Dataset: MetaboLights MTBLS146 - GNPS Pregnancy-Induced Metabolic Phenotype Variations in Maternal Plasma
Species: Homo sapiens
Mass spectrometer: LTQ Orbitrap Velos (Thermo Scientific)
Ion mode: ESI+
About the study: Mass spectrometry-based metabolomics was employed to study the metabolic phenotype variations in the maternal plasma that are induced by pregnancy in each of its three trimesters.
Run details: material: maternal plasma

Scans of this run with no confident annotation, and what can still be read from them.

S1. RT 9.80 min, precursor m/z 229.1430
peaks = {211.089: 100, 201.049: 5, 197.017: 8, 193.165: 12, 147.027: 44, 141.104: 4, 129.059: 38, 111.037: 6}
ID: Tentative composition C12H21O4+. A better scan would help confirm this. Some main peaks are unassigned, so the spectrum may be mixed.

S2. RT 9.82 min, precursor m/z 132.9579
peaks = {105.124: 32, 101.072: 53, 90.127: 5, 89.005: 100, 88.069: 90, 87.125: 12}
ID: Likely inorganic or metal-containing ion. A better scan would help confirm this.

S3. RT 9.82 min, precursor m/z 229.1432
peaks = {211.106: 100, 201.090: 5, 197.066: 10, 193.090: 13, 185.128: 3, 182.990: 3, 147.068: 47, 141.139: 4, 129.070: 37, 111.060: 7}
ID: Tentative composition C12H21O4+. A better scan would help confirm this. Some main peaks are unassigned, so the spectrum may be mixed.
